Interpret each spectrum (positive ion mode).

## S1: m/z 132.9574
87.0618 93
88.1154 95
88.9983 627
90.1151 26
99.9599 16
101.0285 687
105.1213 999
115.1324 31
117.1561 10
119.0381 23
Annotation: Reads as inorganic or metal-containing ion. This scan alone may not settle the call. Elutes at 10.6 min.

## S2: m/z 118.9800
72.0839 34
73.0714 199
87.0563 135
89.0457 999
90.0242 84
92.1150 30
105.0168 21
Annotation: Reads as inorganic or metal-containing ion. This scan alone may not settle the call. Elutes at 10.6 min.

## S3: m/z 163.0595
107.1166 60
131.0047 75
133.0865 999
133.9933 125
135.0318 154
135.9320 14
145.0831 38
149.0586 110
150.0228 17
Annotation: Ion formula probably C6H11O5+. This scan alone may not settle the call. Some main peaks are unassigned, so the spectrum may be mixed. Elutes at 10.6 min.

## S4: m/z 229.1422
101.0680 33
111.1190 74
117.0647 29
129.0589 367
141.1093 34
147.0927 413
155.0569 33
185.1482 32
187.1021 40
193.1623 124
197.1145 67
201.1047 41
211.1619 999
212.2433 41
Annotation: Ion formula probably C12H21O4+. This scan alone may not settle the call. Some main peaks are unassigned, so the spectrum may be mixed. Elutes at 10.6 min.

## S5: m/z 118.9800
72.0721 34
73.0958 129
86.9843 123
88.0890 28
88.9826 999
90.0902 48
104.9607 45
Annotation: Reads as inorganic or metal-containing ion. This scan alone may not settle the call. Elutes at 10.6 min.

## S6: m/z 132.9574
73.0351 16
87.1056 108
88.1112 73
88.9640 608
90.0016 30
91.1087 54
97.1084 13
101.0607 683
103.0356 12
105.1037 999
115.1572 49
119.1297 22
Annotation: Reads as inorganic or metal-containing ion. This scan alone may not settle the call. Elutes at 10.7 min.

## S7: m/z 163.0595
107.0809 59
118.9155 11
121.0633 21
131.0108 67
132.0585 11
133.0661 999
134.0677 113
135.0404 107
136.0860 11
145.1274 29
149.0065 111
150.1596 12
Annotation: Ion formula probably C6H11O5+. This scan alone may not settle the call. Some main peaks are unassigned, so the spectrum may be mixed. Elutes at 10.7 min.

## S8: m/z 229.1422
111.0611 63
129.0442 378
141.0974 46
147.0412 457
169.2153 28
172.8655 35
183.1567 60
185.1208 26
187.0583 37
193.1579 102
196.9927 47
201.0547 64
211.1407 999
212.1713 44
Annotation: Ion formula probably C12H21O4+. This scan alone may not settle the call. Some main peaks are unassigned, so the spectrum may be mixed. Elutes at 10.7 min.

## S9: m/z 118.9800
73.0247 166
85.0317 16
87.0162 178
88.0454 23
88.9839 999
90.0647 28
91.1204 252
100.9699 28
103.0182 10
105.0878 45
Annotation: Reads as inorganic or metal-containing ion. This scan alone may not settle the call. Elutes at 10.7 min.

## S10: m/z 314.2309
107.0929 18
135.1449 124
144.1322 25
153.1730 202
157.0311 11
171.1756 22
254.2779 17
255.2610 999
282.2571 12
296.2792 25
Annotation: Ion formula probably C17H32NO4+. This scan alone may not settle the call. Some main peaks are unassigned, so the spectrum may be mixed. Elutes at 10.7 min.

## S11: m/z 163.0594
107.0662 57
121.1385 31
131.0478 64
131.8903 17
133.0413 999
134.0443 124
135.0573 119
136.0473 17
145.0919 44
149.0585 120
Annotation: Ion formula probably C6H11O5+. This scan alone may not settle the call. Some main peaks are unassigned, so the spectrum may be mixed. Elutes at 10.7 min.

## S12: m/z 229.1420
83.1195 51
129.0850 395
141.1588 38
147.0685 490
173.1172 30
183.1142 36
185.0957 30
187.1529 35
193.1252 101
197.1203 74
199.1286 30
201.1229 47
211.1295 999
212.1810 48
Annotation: Ion formula probably C12H21O4+. This scan alone may not settle the call. Elutes at 10.7 min.

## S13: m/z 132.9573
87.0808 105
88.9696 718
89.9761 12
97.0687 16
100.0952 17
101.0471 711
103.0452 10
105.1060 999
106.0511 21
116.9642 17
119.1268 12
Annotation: Reads as inorganic or metal-containing ion. This scan alone may not settle the call. Elutes at 10.7 min.

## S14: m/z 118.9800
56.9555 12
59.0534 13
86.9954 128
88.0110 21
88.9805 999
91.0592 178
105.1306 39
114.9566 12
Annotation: Reads as inorganic or metal-containing ion. This scan alone may not settle the call. Elutes at 10.7 min.

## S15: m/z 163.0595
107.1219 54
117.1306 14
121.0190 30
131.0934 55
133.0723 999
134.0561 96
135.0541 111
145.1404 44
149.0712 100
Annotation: Ion formula probably C6H11O5+. This scan alone may not settle the call. Some main peaks are unassigned, so the spectrum may be mixed. Elutes at 10.7 min.

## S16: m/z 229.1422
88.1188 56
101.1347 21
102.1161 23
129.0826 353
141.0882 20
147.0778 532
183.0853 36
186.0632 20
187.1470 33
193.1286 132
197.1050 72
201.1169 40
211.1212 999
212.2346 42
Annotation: Ion formula probably C12H21O4+. This scan alone may not settle the call. Some main peaks are unassigned, so the spectrum may be mixed. Elutes at 10.7 min.

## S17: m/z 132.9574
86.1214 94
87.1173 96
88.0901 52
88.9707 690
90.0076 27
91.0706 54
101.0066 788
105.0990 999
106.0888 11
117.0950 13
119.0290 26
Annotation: Reads as inorganic or metal-containing ion. This scan alone may not settle the call. Elutes at 10.7 min.

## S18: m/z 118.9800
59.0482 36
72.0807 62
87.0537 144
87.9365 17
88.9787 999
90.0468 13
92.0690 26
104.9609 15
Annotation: Reads as inorganic or metal-containing ion. This scan alone may not settle the call. Elutes at 10.7 min.

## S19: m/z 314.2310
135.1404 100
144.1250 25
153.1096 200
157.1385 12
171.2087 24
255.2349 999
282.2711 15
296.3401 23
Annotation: Ion formula probably C17H32NO4+. This scan alone may not settle the call. Some main peaks are unassigned, so the spectrum may be mixed. Elutes at 10.7 min.

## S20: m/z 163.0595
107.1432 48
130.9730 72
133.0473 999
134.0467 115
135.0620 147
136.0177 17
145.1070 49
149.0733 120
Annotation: Ion formula probably C6H11O5+. This scan alone may not settle the call. Elutes at 10.7 min.

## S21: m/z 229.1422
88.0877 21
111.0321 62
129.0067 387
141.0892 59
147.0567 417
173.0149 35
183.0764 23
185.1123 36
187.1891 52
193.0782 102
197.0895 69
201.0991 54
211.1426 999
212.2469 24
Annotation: Ion formula probably C12H21O4+. This scan alone may not settle the call. Some main peaks are unassigned, so the spectrum may be mixed. Elutes at 10.7 min.

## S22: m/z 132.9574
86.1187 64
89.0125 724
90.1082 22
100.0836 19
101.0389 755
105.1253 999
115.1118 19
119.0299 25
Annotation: Reads as inorganic or metal-containing ion. This scan alone may not settle the call. Elutes at 10.7 min.

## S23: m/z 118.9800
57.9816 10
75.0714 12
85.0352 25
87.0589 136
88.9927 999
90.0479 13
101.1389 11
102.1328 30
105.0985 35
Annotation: Reads as inorganic or metal-containing ion. This scan alone may not settle the call. Elutes at 10.7 min.

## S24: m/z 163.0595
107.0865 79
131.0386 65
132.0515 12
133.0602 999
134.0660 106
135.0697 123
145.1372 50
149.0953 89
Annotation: Ion formula probably C6H11O5+. This scan alone may not settle the call. Some main peaks are unassigned, so the spectrum may be mixed. Elutes at 10.7 min.

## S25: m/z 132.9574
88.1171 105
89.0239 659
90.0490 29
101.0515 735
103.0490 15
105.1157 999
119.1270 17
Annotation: Reads as inorganic or metal-containing ion. This scan alone may not settle the call. Elutes at 10.7 min.

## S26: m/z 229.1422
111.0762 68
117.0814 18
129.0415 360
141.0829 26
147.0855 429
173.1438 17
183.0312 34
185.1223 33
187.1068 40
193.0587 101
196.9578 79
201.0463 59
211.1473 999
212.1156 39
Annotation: Ion formula probably C12H21O4+. This scan alone may not settle the call. Some main peaks are unassigned, so the spectrum may be mixed. Elutes at 10.7 min.

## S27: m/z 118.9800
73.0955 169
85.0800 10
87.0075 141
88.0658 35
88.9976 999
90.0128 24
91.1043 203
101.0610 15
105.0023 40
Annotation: Reads as inorganic or metal-containing ion. This scan alone may not settle the call. Elutes at 10.7 min.

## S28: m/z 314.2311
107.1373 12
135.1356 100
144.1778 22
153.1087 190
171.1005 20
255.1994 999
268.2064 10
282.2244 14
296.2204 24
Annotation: Ion formula probably C17H32NO4+. This scan alone may not settle the call. Some main peaks are unassigned, so the spectrum may be mixed. Elutes at 10.7 min.

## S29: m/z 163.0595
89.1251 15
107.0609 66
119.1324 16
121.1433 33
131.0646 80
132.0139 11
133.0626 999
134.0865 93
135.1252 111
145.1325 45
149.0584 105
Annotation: Ion formula probably C6H11O5+. This scan alone may not settle the call. Some main peaks are unassigned, so the spectrum may be mixed. Elutes at 10.7 min.

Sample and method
Organism or sample type: Homo sapiens
Instrument: LTQ Orbitrap Velos (Thermo Scientific)
Study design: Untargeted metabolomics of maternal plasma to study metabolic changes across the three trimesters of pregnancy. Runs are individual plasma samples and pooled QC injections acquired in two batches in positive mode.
Material: maternal plasma
Dataset: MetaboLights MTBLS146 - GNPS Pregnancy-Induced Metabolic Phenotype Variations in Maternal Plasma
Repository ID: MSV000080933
